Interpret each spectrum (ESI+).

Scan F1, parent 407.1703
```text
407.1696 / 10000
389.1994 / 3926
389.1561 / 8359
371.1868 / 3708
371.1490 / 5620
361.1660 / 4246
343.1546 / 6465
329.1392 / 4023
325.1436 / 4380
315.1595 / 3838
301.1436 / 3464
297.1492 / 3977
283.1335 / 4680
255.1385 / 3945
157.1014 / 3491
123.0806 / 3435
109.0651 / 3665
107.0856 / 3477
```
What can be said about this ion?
C21H27O8+; most likely C21H26O8 as [M+H]+. No structure assigned. RT 5.9 min.
Peaks:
- 407.1696 = C21H27O8+ (precursor)
- 371.1490 = C21H23O6+ (loss of 2 H2O)
- 361.1660 = C20H25O6+ (loss of CH2O2)
- 343.1546 = C20H23O5+ (loss of CH2O2 + H2O)
- 329.1392 = C19H21O5+ (loss of C2H6O3)
- 325.1436 = C20H21O4+ (loss of CH6O4)
- 315.1595 = C19H23O4+ (loss of C2H4O4)
- 301.1436 = C18H21O4+ (loss of C3H6O4)
- 297.1492 = C19H21O3+ (loss of C2H6O5)
- 283.1335 = C18H19O3+ (loss of C3H8O5)
- 255.1385 = C17H19O2+ (loss of C4H8O6)
- 157.1014 = C12H13+
- 109.0651 = C7H9O+
- 107.0856 = C8H11+

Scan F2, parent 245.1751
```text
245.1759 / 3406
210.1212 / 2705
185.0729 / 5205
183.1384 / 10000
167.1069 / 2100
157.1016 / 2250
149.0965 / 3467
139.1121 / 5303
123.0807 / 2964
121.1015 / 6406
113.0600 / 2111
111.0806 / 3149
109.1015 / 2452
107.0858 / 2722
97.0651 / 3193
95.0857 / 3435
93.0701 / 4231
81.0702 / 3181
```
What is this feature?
C13H25O4+; most likely C13H24O4 as [M+H]+. No structure assigned. RT 6.3 min.
Peaks:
- 245.1759 = C13H25O4+ (precursor)
- 183.1384 = C11H19O2+ (loss of C2H6O2)
- 167.1069 = C10H15O2+ (loss of C3H10O2)
- 157.1016 = C12H13+ (loss of CH12O4)
- 149.0965 = C10H13O+ (loss of C3H12O3)
- 139.1121 = C9H15O+ (loss of C4H10O3)
- 113.0600 = C6H9O2+ (loss of C7H16O2)
- 111.0806 = C7H11O+ (loss of C6H14O3)
- 109.1015 = C8H13+ (loss of C5H12O4)
- 107.0858 = C8H11+ (loss of C5H14O4)
- 97.0651 = C6H9O+ (loss of C7H16O3)
- 95.0857 = C7H11+ (loss of C6H14O4)
- 93.0701 = C7H9+ (loss of C6H16O4)
- 81.0702 = C6H9+ (loss of C7H16O4)
Structure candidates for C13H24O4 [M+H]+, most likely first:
- 0.14 Brassylic acid, O=C(O)CCCCCCCCCCCC(=O)O
- 0.86 not listed

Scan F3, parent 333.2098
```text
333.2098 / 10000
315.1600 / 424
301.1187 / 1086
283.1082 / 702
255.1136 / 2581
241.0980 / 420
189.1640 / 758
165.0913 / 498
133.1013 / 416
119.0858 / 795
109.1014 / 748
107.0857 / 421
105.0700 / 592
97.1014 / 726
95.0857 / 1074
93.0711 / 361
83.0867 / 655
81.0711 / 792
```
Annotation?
By mass alone: 133.1013 C10H13+, 119.0858 C9H11+, 109.1014 C8H13+, 107.0857 C8H11+, 105.0700 C8H9+, 97.1014 C7H13+, 95.0857 C7H11+. RT 6.0 min.

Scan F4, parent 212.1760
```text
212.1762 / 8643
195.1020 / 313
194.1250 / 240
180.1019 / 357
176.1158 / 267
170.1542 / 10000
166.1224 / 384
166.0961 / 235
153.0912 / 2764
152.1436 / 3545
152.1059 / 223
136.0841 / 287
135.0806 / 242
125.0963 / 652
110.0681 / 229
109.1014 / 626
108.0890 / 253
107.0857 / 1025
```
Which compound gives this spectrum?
Best ion formula, uncertain: C11H22N3O+. RT 5.3 min.
Peaks:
- 212.1762 = C11H22N3O+ (precursor)
- 170.1542 = C10H20NO+ (loss of CH2N2)
- 152.1436 = C10H18N+ (loss of CH4N2O)
- 125.0963 = C8H13O+ (loss of C3H9N3)
- 109.1014 = C8H13+ (loss of C3H9N3O)
- 107.0857 = C8H11+ (loss of C3H11N3O)

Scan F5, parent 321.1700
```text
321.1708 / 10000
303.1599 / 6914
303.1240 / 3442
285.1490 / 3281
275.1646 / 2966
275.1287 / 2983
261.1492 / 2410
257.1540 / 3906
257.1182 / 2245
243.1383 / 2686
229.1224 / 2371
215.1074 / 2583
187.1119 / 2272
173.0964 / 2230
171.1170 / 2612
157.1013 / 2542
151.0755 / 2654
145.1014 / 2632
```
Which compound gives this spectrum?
C18H25O5+; most likely C18H24O5 as [M+H]+. No structure assigned. RT 5.8 min.
Peaks:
- 321.1708 = C18H25O5+ (precursor)
- 303.1599 = C18H23O4+ (loss of H2O)
- 285.1490 = C18H21O3+ (loss of 2 H2O)
- 275.1646 = C17H23O3+ (loss of CH2O2)
- 275.1287 = C16H19O4+ (loss of C2H6O)
- 261.1492 = C16H21O3+ (loss of C2H4O2)
- 257.1540 = C17H21O2+ (loss of CH2O2 + H2O)
- 257.1182 = C16H17O3+ (loss of C2H8O2)
- 243.1383 = C16H19O2+ (loss of C2H6O3)
- 229.1224 = C15H17O2+ (loss of C3H8O3)
- 215.1074 = C14H15O2+ (loss of C4H10O3)
- 187.1119 = C13H15O+ (loss of C5H10O4)
- 173.0964 = C12H13O+ (loss of C6H12O4)
- 171.1170 = C13H15+ (loss of C5H10O5)
- 157.1013 = C12H13+ (loss of C6H12O5)
- 151.0755 = C9H11O2+ (loss of C9H14O3)
- 145.1014 = C11H13+ (loss of C7H12O5)

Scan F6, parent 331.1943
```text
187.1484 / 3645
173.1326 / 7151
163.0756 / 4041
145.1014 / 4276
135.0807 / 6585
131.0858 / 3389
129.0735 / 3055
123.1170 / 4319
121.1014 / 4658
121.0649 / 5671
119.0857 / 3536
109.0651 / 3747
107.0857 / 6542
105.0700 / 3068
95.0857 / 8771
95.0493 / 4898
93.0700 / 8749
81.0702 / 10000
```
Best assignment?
Candidate ion formulas, none certain: C17H31O4S+ 0.64. Top candidate: [M+H]+ of C17H30O4S. Assuming C17H31O4S+: fragments: 187.1484 C14H19+, 173.1326 C13H17+, 163.0756 C10H11O2+, 145.1014 C11H13+, 135.0807 C9H11O+, 131.0858 C10H11+, 129.0735 C7H13S+, 123.1170 C9H15+, 121.0649 C8H9O+, 119.0857 C9H11+, 109.0651 C7H9O+, 107.0857 C8H11+, 105.0700 C8H9+, 95.0857 C7H11+, 95.0493 C6H7O+, 93.0700 C7H9+, 81.0702 C6H9+. RT 5.5 min.

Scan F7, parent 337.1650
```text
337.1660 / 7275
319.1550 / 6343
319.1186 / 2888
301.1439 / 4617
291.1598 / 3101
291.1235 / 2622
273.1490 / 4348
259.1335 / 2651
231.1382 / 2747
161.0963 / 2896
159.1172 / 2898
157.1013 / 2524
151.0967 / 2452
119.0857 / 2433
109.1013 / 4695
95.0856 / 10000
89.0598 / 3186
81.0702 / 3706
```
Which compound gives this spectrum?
Tentatively Dihydrotetrodecamycin, CC1OC(=O)C2=C1OC1C(O)C3(O)CCCCC3C(C)(C2=O)C1C or a related isomer (C18H24O6, [M+H]+). RT 5.5 min.
Peaks:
- 337.1660 = C18H25O6+ (precursor)
- 319.1550 = C18H23O5+ (loss of H2O)
- 301.1439 = C18H21O4+ (loss of 2 H2O)
- 291.1598 = C17H23O4+ (loss of CH2O2)
- 291.1235 = C16H19O5+ (loss of C2H6O)
- 273.1490 = C17H21O3+ (loss of CH2O2 + H2O)
- 259.1335 = C16H19O3+ (loss of C2H6O3)
- 231.1382 = C15H19O2+ (loss of C3H6O4)
- 161.0963 = C11H13O+ (loss of C7H12O5)
- 159.1172 = C12H15+ (loss of C6H10O6)
- 157.1013 = C12H13+ (loss of C6H12O6)
- 151.0967 = C6H15O4+ (loss of C12H10O2)
- 119.0857 = C9H11+
- 109.1013 = C8H13+
- 95.0856 = C7H11+
- 89.0598 = C4H9O2+
- 81.0702 = C6H9+
Structure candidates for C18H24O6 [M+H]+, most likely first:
- 0.50 Dihydrotetrodecamycin, CC1OC(=O)C2=C1OC1C(O)C3(O)CCCCC3C(C)(C2=O)C1C
- 0.07 CCCC1C2=C(CCC3=C(CC1CC)C(=O)OC3O)C(O)OC2=O
- 0.06 CC1C2OC(=O)C3C(=O)C(C)(O)OC2C2CCCCC2C1(C)C3=O
- 0.04 2-[3,5-bis(carboxymethyl)-2,4,6-triethylphenyl]acetic acid, CCc1c(CC(=O)O)c(CC)c(CC(=O)O)c(CC)c1CC(=O)O
- 0.33 not listed

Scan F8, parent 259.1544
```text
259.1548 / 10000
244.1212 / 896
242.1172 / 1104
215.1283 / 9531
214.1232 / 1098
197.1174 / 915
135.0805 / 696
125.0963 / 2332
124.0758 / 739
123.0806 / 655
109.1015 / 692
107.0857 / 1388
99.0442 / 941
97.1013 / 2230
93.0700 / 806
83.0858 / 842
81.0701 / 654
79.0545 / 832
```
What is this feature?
Tentatively 1,4,7-trioxacyclohexadecane-8,16-dione, O=C1CCCCCCCC(=O)OCCOCCO1 or a related isomer (C13H22O5, [M+H]+). RT 5.8 min.
Peaks:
- 259.1548 = C13H23O5+ (precursor)
- 215.1283 = C11H19O4+ (loss of C2H4O)
- 197.1174 = C11H17O3+ (loss of C2H6O2)
- 135.0805 = C9H11O+ (loss of C4H12O4)
- 125.0963 = C8H13O+ (loss of C5H10O4)
- 109.1015 = C8H13+ (loss of C5H10O5)
- 107.0857 = C8H11+ (loss of C5H12O5)
- 99.0442 = C5H7O2+ (loss of C8H16O3)
- 97.1013 = C7H13+ (loss of C6H10O5)
- 93.0700 = C7H9+ (loss of C6H14O5)
- 83.0858 = C6H11+ (loss of C7H12O5)
- 81.0701 = C6H9+ (loss of C7H14O5)
- 79.0545 = C6H7+ (loss of C7H16O5)
Structure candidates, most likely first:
- 0.37 1,4,7-trioxacyclohexadecane-8,16-dione, O=C1CCCCCCCC(=O)OCCOCCO1 as [M+H]+
- 0.05 9-[2-(2-hydroxyethoxy)ethoxy]-9-oxononanoic acid, O=C(O)CCCCCCCC(=O)OCCOCCO as [M+H-H2O]+
- 0.04 bis(2-hydroxyethyl) nonanedioate, O=C(CCCCCCCC(=O)OCCO)OCCO as [M+H-H2O]+
- 0.54 not listed

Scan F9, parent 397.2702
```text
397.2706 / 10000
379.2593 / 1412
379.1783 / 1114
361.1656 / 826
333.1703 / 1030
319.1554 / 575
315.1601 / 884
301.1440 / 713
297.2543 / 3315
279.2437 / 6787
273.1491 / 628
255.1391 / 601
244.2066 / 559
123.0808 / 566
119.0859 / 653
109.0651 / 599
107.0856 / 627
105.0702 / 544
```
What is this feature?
C21H37N2O5+; most likely C21H36N2O5 as [M+H]+. No structure assigned. RT 6.2 min.
Peaks:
- 397.2706 = C21H37N2O5+ (precursor)
- 379.2593 = C21H35N2O4+ (loss of H2O)
- 297.2543 = C17H33N2O2+ (loss of C4H4O3)
- 279.2437 = C17H31N2O+ (loss of C4H6O4)
- 244.2066 = C17H26N+ (loss of C4H11NO5)
- 119.0859 = C9H11+
- 109.0651 = C7H9O+
- 107.0856 = C8H11+
- 105.0702 = C8H9+

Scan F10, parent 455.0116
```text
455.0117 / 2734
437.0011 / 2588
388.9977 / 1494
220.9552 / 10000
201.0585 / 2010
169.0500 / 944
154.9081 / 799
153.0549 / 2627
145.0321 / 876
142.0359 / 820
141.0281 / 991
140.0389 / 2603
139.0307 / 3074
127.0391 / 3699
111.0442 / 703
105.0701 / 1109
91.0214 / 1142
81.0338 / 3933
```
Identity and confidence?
Precursor loses H2O to 437.0011. By mass alone: 169.0500 C8H9O4+, 153.0549 C8H9O3+, 127.0391 C6H7O3+, 111.0442 C6H7O2+, 105.0701 C8H9+, 81.0338 C5H5O+. RT 5.5 min.

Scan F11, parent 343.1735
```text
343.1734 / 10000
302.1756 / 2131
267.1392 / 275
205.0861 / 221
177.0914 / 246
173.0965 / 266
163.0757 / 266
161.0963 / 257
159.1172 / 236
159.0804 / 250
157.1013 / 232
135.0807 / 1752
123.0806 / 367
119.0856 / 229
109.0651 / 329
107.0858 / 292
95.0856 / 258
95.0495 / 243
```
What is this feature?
Reads as calcium adduct ion (CaC15H31N2O2S+). RT 6.0 min.

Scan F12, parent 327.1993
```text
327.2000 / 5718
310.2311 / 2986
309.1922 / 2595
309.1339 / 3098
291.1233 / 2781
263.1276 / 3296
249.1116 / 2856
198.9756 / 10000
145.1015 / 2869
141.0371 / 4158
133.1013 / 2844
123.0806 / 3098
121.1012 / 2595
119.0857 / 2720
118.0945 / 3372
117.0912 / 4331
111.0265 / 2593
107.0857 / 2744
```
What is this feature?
Composition C18H31O3S+; not identified further. This scan alone may not settle the call. RT 5.4 min.
Peaks:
- 327.2000 = C18H31O3S+ (precursor)
- 145.1015 = C11H13+ (loss of C7H18O3S)
- 141.0371 = C7H9OS+ (loss of C11H22O2)
- 133.1013 = C10H13+ (loss of C8H18O3S)
- 119.0857 = C9H11+
- 117.0912 = C6H13O2+
- 111.0265 = C6H7S+
- 107.0857 = C8H11+

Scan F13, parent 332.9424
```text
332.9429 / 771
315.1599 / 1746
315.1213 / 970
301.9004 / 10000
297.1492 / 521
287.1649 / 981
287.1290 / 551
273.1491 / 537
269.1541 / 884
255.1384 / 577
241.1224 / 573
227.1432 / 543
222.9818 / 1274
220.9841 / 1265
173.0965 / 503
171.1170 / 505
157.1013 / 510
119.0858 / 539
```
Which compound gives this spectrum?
Precursor loses CH5N to 301.9004. By mass alone: 119.0858 C9H11+. RT 6.3 min.

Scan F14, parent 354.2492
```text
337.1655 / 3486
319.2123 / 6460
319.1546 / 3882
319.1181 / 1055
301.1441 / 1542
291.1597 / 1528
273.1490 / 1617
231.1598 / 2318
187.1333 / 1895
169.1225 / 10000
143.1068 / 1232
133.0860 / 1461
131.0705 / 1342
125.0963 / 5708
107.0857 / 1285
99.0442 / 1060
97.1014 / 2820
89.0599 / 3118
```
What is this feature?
C16H36NO7+; most likely C16H32O7 as [M+NH4]+. No structure assigned. This scan alone may not settle the call. RT 5.9 min.
Peaks:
- 319.2123 = C16H31O6+ (loss of H2O + NH3)
- 187.1333 = C10H19O3+ (loss of C6H17NO4)
- 169.1225 = C10H17O2+ (loss of C6H19NO5)
- 143.1068 = C8H15O2+
- 133.0860 = C6H13O3+
- 131.0705 = C6H11O3+
- 125.0963 = C8H13O+
- 107.0857 = C8H11+
- 99.0442 = C5H7O2+
- 97.1014 = C7H13+
- 89.0599 = C4H9O2+

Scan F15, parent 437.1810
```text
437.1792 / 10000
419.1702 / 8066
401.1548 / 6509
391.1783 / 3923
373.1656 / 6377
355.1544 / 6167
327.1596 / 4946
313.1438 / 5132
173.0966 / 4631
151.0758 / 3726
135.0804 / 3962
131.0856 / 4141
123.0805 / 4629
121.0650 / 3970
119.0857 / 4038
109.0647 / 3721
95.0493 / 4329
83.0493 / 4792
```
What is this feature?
C22H29O9+; most likely C22H28O9 as [M+H]+. No structure assigned. Class: Prenol lipids. RT 5.6 min.
Peaks:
- 437.1792 = C22H29O9+ (precursor)
- 419.1702 = C22H27O8+ (loss of H2O)
- 373.1656 = C21H25O6+ (loss of CH2O2 + H2O)
- 355.1544 = C21H23O5+ (loss of CH6O4)
- 327.1596 = C20H23O4+ (loss of C2H6O5)
- 313.1438 = C19H21O4+ (loss of C3H8O5)
- 173.0966 = C12H13O+
- 151.0758 = C9H11O2+
- 135.0804 = C9H11O+
- 131.0856 = C10H11+
- 121.0650 = C8H9O+
- 119.0857 = C9H11+
- 109.0647 = C7H9O+
- 95.0493 = C6H7O+
- 83.0493 = C5H7O+

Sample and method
Source given for the study: environmental samples
Mass spectrometer: Q Exactive
Preparation in this study: Water and aerosol filter extracts cleaned up by PPL solid-phase extraction, analysed by non-targeted LC-MS/MS on a Q Exactive.
Material: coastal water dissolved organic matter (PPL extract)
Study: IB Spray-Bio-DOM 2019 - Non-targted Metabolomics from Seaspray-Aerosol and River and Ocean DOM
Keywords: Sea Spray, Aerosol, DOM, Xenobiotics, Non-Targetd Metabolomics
